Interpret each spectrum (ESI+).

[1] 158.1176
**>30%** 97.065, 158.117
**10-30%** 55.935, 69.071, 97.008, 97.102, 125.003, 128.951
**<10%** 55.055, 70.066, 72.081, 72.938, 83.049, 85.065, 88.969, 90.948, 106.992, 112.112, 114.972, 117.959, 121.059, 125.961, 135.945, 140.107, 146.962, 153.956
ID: Ion formula C8H16NO2+; adduct and structure open. A better scan would help confirm this. tR 2.0 min.

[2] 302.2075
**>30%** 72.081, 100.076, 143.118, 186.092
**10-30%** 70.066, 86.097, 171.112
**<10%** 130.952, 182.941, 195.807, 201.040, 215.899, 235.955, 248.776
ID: Likely formula C14H27N3O4 ([M+H]+, ion C14H28N3O4+). tR 2.1 min.
Structure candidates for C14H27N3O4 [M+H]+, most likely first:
- 0.12 Ala-Val-Leu, CC(C)CC(NC(=O)C(NC(=O)C(C)N)C(C)C)C(=O)O
- 0.09 Val-Ala-Ile, CCC(C)C(NC(=O)C(C)NC(=O)C(N)C(C)C)C(=O)O
- 0.08 Gly-Ile-Ile, CCC(C)C(NC(=O)C(NC(=O)CN)C(C)CC)C(=O)O
- 0.08 Ala-Val-Ile, CCC(C)C(NC(=O)C(NC(=O)C(C)N)C(C)C)C(=O)O
- 0.05 Gly-Ile-Leu, CCC(C)C(NC(=O)CN)C(=O)NC(CC(C)C)C(=O)O
- 0.58 other
Peaks:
- 70.066 = C4H8N+
- 72.081 = C4H10N+
- 86.097 = C5H12N+
- 100.076 = C5H10NO+
- 143.118 = C7H15N2O+
- 171.112 = C8H15N2O2+

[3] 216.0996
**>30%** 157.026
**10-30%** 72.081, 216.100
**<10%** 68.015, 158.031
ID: Ion formula probably C11H15NNaO2+. A better scan would help confirm this. tR 1.9 min.
Peaks:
- 72.081 = C4H10N+
- 157.026 = C8H6NaO2+
- 216.100 = precursor

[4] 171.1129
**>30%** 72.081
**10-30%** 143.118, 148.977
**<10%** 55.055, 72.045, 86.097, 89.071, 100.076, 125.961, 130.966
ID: Likely formula C8H14N2O2 ([M+H]+, ion C8H15N2O2+). tR 2.1 min.
Structure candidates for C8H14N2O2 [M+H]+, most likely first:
- 0.35 2-methyl-5-propan-2-yl-2,5-dihydropyrazine-3,6-diol, CC1N=C(O)C(C(C)C)N=C1O
- 0.65 other
Peaks:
- 55.055 = C4H7+
- 72.045 = C3H6NO+
- 72.081 = C4H10N+
- 86.097 = C5H12N+
- 89.071 = C3H9N2O+
- 143.118 = C7H15N2O+

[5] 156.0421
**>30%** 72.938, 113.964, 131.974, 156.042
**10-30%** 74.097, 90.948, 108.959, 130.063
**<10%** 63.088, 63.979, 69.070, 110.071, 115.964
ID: No annotation. tR 1.8 min.

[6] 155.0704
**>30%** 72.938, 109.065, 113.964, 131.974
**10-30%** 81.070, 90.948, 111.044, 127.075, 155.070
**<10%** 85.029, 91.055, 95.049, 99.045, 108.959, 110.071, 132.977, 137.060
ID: Likely formula C8H10O3 ([M+H]+, ion C8H11O3+). Some main peaks are unassigned, so the spectrum may be mixed. tR 2.1 min.

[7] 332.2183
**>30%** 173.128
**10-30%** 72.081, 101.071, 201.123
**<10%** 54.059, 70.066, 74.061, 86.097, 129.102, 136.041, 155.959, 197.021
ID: Likely formula C15H29N3O5 ([M+H]+, ion C15H30N3O5+). tR 2.0 min.
Structure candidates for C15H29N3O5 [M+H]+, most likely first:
- 0.21 Thr-Val-Leu, CC(C)CC(NC(=O)C(NC(=O)C(N)C(C)O)C(C)C)C(=O)O
- 0.09 Thr-Val-Ile, CCC(C)C(NC(=O)C(NC(=O)C(N)C(C)O)C(C)C)C(=O)O
- 0.70 other
Peaks:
- 70.066 = C4H8N+
- 72.081 = C4H10N+
- 74.061 = C3H8NO+
- 86.097 = C5H12N+
- 101.071 = C4H9N2O+
- 129.102 = C6H13N2O+
- 136.041 = C7H6NO2+
- 173.128 = C8H17N2O2+
- 201.123 = C9H17N2O3+

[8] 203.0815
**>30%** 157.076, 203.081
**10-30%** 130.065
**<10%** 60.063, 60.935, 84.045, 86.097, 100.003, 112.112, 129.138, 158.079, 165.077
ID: Likely formula C11H10N2O2 ([M+H]+, ion C11H11N2O2+). A better scan would help confirm this. tR 2.0 min.
Peaks:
- 84.045 = C4H6NO+
- 130.065 = C9H8N+
- 157.076 = C10H9N2+
- 203.081 = precursor

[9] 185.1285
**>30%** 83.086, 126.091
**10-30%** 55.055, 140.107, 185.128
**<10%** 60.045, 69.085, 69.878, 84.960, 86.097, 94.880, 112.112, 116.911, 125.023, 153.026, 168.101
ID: Likely formula C9H16N2O2 ([M+H]+, ion C9H17N2O2+). tR 1.6 min.
Peaks:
- 55.055 = C4H7+
- 83.086 = C6H11+
- 86.097 = C5H12N+
- 112.112 = C7H14N+
- 126.091 = C7H12NO+
- 140.107 = C8H14NO+
- 168.101 = C9H14NO2+
- 185.128 = precursor

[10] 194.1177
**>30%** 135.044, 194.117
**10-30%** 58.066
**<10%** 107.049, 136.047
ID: [M]+ of C11H16NO2; best candidate, uncertain: (4-carboxyphenyl)methyl-trimethylazanium, C[N+](C)(C)Cc1ccc(C(=O)O)cc1. tR 1.7 min.
Structure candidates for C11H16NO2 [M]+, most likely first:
- 0.58 (4-carboxyphenyl)methyl-trimethylazanium, C[N+](C)(C)Cc1ccc(C(=O)O)cc1
- 0.06 (3-carboxyphenyl)methyl-trimethylazanium, C[N+](C)(C)Cc1cccc(C(=O)O)c1
- 0.36 other
Peaks:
- 58.066 = C3H8N+
- 107.049 = C7H7O+
- 135.044 = C8H7O2+
- 194.117 = precursor

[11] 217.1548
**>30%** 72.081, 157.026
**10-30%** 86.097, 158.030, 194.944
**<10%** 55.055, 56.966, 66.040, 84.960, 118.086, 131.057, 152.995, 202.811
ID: Likely formula C10H20N2O3 ([M+H]+, ion C10H21N2O3+). Class: Carboxylic acids and derivatives. A better scan would help confirm this. tR 1.9 min.
Structure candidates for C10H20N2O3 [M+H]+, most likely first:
- 0.11 Valylvaline, CC(C)C(N)C(=O)NC(C(=O)O)C(C)C
- 0.89 other
Peaks:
- 55.055 = C4H7+
- 72.081 = C4H10N+
- 86.097 = C5H12N+
- 118.086 = C5H12NO2+

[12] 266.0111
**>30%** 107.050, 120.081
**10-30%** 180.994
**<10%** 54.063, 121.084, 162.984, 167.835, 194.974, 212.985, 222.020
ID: Small ions: 107.050 C7H7O+. tR 1.4 min.

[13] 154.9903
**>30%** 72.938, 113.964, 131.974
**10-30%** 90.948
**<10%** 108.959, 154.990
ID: Likely inorganic or metal-containing ion. tR 1.9 min.

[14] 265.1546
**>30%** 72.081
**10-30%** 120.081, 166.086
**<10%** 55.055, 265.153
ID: Likely Valylphenylalanine, CC(C)C(N)C(=O)NC(Cc1ccccc1)C(=O)O or a close isomer (C14H20N2O3, [M+H]+). tR 1.9 min.
Structure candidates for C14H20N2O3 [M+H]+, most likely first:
- 0.38 Valylphenylalanine, CC(C)C(N)C(=O)NC(Cc1ccccc1)C(=O)O
- 0.62 other
Peaks:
- 55.055 = C4H7+
- 72.081 = C4H10N+
- 120.081 = C8H10N+
- 166.086 = C9H12NO2+
- 265.153 = precursor

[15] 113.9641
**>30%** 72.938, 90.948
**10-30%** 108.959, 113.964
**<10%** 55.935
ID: Likely iron adduct ion: FeC2H4NO+. tR 1.6 min.

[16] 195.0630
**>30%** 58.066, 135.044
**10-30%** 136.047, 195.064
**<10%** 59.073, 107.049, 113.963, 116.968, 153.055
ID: Ion formula probably C8H12NaO4+. This ion alone may not settle the call. tR 2.1 min.
Peaks:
- 107.049 = C7H7O+
- 135.044 = C8H7O2+
- 153.055 = C8H9O3+
- 195.064 = precursor

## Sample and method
Source: Rattus norvegicus
Instrument: Q Exactive
Study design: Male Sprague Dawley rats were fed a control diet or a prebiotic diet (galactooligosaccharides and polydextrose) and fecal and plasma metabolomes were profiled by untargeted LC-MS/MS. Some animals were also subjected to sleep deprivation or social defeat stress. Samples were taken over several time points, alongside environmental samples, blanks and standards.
Sample: extract: methanol-water methanol-water (1:1); method: C18 reverse phase, positive mode, Q Exactive; latitude and longitude as deposited: 42.06 N, 87.67 W; treatment: prebiotic diet (GOS and polydextrose); time: time point 3; strain: Sprague Dawley; sleep: sleep deprivation; material: feces
Project: ONR Primary - Stool and Plasma
Keywords: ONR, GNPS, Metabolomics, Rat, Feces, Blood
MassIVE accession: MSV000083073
